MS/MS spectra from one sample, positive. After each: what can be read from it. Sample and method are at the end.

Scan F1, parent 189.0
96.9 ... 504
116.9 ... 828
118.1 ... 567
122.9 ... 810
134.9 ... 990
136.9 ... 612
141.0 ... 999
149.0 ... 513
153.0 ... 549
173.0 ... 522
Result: Likely inorganic or metal-containing ion. Retention time: 1.5 min.

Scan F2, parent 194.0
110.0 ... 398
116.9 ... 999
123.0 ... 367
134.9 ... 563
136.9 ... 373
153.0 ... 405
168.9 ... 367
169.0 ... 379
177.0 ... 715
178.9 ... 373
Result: Likely inorganic or metal-containing ion. Retention time: 1.6 min.

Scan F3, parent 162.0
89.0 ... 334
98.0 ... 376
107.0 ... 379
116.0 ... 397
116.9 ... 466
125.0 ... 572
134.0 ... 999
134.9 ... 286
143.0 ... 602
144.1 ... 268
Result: Likely inorganic or metal-containing ion. Retention time: 1.8 min.

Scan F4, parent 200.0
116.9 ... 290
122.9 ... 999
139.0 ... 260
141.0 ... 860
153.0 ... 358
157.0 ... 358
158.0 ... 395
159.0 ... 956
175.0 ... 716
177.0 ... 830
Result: Likely inorganic or metal-containing ion. Retention time: 1.8 min.

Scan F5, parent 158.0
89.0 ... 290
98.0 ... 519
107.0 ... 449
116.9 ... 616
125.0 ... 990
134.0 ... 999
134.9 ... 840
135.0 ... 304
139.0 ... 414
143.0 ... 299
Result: Likely inorganic or metal-containing ion. Retention time: 1.9 min.

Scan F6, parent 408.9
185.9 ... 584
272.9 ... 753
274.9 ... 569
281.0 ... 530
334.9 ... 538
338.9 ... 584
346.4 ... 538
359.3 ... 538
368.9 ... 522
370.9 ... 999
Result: Likely inorganic or metal-containing ion. Retention time: 1.9 min.

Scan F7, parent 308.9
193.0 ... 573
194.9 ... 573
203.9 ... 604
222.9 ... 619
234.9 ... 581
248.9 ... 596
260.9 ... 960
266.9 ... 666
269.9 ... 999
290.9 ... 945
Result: Likely inorganic or metal-containing ion. Retention time: 1.9 min.

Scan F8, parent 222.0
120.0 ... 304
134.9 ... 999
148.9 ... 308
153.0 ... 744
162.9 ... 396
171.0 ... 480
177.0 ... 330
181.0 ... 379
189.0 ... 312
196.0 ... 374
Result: Likely inorganic or metal-containing ion. Retention time: 1.9 min.

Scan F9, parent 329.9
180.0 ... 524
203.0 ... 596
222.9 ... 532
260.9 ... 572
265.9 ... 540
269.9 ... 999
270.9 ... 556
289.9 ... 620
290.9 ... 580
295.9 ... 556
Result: Likely inorganic or metal-containing ion. Retention time: 2.0 min.

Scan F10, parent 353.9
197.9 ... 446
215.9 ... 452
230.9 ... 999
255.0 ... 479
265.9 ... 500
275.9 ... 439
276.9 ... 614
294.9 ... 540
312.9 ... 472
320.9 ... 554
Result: Likely inorganic or metal-containing ion. Retention time: 2.0 min.

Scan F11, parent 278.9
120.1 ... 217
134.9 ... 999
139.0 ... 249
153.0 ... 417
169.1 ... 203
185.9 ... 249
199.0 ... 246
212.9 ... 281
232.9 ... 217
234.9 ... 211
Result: Likely inorganic or metal-containing ion. Retention time: 2.0 min.

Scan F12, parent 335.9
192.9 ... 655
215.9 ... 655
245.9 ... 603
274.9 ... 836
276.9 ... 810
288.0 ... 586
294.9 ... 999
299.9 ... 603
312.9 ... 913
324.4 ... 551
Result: Likely inorganic or metal-containing ion. Retention time: 2.0 min.

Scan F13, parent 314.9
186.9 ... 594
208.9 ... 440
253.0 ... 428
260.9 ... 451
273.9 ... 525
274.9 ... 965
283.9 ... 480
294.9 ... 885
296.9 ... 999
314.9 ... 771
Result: Likely inorganic or metal-containing ion. Retention time: 2.0 min.

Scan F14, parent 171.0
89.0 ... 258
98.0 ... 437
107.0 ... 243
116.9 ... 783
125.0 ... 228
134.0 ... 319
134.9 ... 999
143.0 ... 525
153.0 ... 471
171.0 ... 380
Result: Likely inorganic or metal-containing ion. Retention time: 2.0 min.

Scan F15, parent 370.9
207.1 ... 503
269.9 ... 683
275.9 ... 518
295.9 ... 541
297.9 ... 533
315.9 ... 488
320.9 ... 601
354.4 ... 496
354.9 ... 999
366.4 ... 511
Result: Likely inorganic or metal-containing ion. Retention time: 2.1 min.

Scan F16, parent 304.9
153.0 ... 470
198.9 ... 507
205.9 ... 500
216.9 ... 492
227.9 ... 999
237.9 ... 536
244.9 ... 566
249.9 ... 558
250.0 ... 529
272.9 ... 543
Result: Likely inorganic or metal-containing ion. Retention time: 2.1 min.

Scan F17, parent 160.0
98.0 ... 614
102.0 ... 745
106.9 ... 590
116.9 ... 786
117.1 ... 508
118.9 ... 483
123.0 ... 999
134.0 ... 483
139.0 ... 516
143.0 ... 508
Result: Likely inorganic or metal-containing ion. Retention time: 2.1 min.

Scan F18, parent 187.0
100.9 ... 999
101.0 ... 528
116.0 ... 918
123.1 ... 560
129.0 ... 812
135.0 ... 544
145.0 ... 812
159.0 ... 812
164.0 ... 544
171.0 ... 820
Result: Likely inorganic or metal-containing ion. Retention time: 2.2 min.

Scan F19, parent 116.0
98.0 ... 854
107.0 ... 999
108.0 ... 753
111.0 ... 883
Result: Likely inorganic or metal-containing ion. Retention time: 2.2 min.

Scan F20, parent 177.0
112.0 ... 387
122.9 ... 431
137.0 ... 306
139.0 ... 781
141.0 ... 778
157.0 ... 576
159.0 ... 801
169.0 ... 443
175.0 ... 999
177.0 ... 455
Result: Likely inorganic or metal-containing ion. Retention time: 2.3 min.

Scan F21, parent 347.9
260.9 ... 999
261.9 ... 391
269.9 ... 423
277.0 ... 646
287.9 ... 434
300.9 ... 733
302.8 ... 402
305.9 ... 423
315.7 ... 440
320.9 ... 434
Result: Likely inorganic or metal-containing ion. Retention time: 2.3 min.

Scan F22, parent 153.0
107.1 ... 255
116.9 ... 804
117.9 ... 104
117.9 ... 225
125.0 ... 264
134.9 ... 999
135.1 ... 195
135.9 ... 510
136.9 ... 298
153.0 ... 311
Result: Ion formula probably C3H6BrO2+. This scan alone may not settle the call. Retention time: 2.3 min.

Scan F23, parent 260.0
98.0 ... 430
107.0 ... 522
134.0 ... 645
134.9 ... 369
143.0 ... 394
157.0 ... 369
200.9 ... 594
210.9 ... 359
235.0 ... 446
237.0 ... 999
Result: Likely inorganic or metal-containing ion. Retention time: 2.4 min.

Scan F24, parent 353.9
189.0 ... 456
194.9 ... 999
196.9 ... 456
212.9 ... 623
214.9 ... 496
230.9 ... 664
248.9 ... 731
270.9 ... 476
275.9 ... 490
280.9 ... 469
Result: Likely inorganic or metal-containing ion. Retention time: 2.5 min.

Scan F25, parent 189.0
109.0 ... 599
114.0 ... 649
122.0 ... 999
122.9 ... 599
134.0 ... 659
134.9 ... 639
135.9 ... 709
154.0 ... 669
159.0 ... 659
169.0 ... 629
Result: Likely inorganic or metal-containing ion. Retention time: 2.5 min.

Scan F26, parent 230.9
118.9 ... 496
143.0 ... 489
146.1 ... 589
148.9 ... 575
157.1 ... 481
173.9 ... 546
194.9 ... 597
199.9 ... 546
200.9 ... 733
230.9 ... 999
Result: Likely inorganic or metal-containing ion. Retention time: 2.5 min.

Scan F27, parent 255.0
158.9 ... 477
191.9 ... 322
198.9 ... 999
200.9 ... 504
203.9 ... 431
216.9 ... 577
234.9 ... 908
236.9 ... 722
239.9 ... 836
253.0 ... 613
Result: Likely inorganic or metal-containing ion. Retention time: 2.5 min.

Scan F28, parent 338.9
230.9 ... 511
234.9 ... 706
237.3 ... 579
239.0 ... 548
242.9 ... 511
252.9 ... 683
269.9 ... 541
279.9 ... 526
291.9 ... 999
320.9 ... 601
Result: Likely inorganic or metal-containing ion. Retention time: 2.5 min.

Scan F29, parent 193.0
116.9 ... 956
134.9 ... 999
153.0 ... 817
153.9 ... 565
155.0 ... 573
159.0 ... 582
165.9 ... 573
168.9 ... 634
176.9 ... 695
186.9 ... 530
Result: Likely inorganic or metal-containing ion. Retention time: 2.5 min.

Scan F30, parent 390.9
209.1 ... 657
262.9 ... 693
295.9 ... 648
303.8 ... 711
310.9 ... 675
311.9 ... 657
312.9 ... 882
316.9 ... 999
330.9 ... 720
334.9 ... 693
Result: Likely inorganic or metal-containing ion. Retention time: 2.6 min.

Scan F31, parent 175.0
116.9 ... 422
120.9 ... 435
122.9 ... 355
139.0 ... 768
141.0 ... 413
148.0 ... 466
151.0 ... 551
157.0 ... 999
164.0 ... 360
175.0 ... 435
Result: Likely inorganic or metal-containing ion. Retention time: 2.8 min.

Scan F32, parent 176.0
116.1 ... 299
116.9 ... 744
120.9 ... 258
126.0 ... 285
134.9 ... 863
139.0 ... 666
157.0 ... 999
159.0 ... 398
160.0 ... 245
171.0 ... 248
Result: Likely inorganic or metal-containing ion. Retention time: 2.9 min.

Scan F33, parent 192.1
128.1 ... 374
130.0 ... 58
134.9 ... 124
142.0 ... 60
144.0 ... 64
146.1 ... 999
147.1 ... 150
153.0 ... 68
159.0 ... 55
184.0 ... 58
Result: Ion formula probably C10H10NO3+. Retention time: 3.0 min.
Structure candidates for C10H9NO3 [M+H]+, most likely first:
10% (2-oxo-2,3-dihydro-1H-indol-3-yl)acetic acid, O=C(O)CC1C(O)=Nc2ccccc21
90% other

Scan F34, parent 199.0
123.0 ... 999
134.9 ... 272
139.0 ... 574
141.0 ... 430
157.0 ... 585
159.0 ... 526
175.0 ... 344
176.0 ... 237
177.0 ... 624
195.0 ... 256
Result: Likely inorganic or metal-containing ion. Retention time: 3.1 min.
